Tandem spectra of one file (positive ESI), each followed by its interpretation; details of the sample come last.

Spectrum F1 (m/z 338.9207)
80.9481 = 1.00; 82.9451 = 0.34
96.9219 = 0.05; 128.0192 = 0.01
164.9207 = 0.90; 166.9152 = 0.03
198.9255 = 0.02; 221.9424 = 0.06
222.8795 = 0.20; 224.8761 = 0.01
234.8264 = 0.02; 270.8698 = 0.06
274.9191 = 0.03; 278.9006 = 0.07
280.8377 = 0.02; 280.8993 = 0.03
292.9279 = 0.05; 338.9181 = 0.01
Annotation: Likely inorganic or metal-containing ion. tR 0.6 min.

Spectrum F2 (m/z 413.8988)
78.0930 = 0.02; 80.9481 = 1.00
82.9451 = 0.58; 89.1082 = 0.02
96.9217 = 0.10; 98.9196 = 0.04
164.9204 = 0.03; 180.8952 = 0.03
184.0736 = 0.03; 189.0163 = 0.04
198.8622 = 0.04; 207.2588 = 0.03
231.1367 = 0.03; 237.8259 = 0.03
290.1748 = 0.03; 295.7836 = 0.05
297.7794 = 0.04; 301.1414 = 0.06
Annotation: Likely inorganic or metal-containing ion. tR 0.7 min.

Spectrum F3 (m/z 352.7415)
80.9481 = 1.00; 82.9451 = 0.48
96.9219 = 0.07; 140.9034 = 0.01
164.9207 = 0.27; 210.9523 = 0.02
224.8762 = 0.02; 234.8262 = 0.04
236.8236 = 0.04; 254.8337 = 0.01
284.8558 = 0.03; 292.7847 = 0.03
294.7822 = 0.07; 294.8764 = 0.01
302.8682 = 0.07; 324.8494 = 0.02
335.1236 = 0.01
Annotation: Likely inorganic or metal-containing ion. tR 0.7 min.

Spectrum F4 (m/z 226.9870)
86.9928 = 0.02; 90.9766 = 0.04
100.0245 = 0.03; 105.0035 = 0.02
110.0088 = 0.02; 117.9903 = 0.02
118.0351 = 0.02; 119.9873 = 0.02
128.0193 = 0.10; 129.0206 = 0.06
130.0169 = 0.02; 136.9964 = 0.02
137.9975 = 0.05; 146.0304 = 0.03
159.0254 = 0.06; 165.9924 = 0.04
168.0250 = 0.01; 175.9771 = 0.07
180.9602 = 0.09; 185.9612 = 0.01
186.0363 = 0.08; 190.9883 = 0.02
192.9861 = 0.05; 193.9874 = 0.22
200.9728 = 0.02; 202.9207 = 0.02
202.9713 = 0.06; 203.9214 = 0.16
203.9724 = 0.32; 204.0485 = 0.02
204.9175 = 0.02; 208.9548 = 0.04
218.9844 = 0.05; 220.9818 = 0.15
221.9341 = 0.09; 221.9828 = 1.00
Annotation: Likely inorganic or metal-containing ion. tR 0.6 min.

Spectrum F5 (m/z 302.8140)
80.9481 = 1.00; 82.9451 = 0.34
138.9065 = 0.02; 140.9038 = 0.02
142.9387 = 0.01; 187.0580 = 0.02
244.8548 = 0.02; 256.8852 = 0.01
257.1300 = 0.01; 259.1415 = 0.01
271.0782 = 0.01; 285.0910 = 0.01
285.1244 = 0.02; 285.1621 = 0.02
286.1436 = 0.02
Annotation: Likely inorganic or metal-containing ion. tR 0.7 min.

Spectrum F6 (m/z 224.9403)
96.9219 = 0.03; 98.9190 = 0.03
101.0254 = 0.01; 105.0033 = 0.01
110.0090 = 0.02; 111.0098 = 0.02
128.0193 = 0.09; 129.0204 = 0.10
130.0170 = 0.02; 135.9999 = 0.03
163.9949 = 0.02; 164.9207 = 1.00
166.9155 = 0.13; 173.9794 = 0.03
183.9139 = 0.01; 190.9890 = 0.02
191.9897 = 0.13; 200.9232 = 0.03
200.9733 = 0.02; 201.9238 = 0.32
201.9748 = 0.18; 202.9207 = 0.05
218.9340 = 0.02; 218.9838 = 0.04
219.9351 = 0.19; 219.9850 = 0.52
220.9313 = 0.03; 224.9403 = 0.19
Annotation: Likely inorganic or metal-containing ion. tR 0.6 min.

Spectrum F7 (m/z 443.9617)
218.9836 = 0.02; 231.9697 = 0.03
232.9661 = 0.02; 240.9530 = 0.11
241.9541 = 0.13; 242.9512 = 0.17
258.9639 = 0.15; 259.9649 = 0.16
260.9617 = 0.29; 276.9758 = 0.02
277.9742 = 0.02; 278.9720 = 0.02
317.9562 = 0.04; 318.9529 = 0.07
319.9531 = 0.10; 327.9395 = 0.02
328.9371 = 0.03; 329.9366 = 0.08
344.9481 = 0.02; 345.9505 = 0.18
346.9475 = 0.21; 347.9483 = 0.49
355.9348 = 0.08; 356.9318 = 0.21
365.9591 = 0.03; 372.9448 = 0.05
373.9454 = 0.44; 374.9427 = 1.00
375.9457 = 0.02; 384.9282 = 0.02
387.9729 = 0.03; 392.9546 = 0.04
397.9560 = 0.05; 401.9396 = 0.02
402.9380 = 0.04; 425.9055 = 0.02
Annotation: Likely inorganic or metal-containing ion. tR 0.6 min.

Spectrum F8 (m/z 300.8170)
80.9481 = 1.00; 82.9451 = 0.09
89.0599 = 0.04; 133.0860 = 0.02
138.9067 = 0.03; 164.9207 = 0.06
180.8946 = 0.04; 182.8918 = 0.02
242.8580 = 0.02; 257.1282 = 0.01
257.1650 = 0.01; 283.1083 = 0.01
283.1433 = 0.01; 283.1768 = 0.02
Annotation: Likely inorganic or metal-containing ion. tR 0.7 min.

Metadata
Source given for the study: Ocean Environmental Samples
Mass spectrometer: Q Exactive
This injection: method: Q Exactive
Study: 220420 EcoHABMBARI0421 EnvMetabOrbi
